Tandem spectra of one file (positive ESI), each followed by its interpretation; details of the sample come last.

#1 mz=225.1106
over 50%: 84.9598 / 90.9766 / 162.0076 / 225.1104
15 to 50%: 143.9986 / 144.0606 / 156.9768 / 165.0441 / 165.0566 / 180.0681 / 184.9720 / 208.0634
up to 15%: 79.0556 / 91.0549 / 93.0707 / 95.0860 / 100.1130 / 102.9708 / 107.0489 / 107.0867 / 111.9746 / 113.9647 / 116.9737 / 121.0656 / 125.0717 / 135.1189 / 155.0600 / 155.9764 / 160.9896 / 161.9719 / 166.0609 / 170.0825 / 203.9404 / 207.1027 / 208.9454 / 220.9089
Best ion formula, uncertain: C10H18NaO4+. Some main peaks are unassigned, so the spectrum may be mixed. RT 1.5 min.

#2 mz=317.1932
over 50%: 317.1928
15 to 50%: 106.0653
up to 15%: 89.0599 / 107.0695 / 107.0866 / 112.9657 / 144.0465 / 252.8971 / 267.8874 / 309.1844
Fragments with one fitting formula: 106.0653 C7H8N+, 89.0599 C4H9O2+. No confident formula. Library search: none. RT 2.6 min.

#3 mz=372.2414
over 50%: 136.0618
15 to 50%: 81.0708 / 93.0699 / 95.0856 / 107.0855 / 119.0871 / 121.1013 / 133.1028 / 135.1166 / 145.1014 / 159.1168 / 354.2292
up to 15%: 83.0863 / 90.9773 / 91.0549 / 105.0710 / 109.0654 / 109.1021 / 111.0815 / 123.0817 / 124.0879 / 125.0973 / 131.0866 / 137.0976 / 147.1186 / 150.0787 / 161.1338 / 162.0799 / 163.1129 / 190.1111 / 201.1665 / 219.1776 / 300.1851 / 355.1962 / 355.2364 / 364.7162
Neutral losses: H2O to 354.2292. Fragments with one fitting formula: 159.1168 C12H15+, 145.1014 C11H13+, 136.0618 C5H6N5+, 135.1166 C10H15+, 121.1013 C9H13+, 107.0855 C8H11+, 95.0856 C7H11+, 93.0699 C7H9+, 91.0549 C7H7+. No confident formula. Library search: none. RT 3.5 min.

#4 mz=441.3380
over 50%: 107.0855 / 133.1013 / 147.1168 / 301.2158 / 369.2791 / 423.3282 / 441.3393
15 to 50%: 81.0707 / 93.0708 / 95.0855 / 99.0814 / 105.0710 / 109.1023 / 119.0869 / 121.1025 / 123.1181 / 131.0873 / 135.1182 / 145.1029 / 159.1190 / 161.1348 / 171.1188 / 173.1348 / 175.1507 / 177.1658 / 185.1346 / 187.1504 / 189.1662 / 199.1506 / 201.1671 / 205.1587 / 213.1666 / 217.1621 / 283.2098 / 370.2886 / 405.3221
Neutral losses: H2O to 423.3282. Fragments with one fitting formula: 147.1168 C11H15+, 133.1013 C10H13+, 107.0855 C8H11+, 95.0855 C7H11+. No confident formula. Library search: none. RT 4.6 min.

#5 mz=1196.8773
over 50%: 117.0910 [C6H13O2+]
15 to 50%: 115.0753 [C6H11O2+] / 175.1328 [C9H19O3+]
up to 15%: 81.0708 / 87.0441 [C4H7O2+] / 97.0658 / 99.0804 [C6H11O+] / 101.0961 [C6H13O+] / 116.0799 / 118.0943 / 157.1242 / 159.1402 / 176.1390 / 233.1746 [C12H25O4+] / 291.2206 / 447.3464 [C28H47O4+] / 448.3598
Tentatively CC(O)COC(C)COC(C)COC(C)COC(C)COC(C)COC(C)COC(C)COC(C)COC(C)COC(C)COC(C)COC(C)COC(C)COC(C)COC(C)COC(C)COC(C)COC(C)COC(C)CO (C60H122O21, [M+NH4]+). RT 5.7 min.
Candidates for C60H122O21 [M+NH4]+, with the chance of each: CC(O)COC(C)COC(C)COC(C)COC(C)COC(C)COC(C)COC(C)COC(C)COC(C)COC(C)COC(C)COC(C)COC(C)COC(C)COC(C)COC(C)COC(C)COC(C)COC(C)CO 66% | something else 34%

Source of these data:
Organism: Zea mays with Bacillus subtilis
Acquired on: Q-Exactive
Preparation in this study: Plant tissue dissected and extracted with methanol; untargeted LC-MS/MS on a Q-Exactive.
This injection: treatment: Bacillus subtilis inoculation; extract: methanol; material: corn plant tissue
Project: Corn-Bacillus Interaction V
Tags: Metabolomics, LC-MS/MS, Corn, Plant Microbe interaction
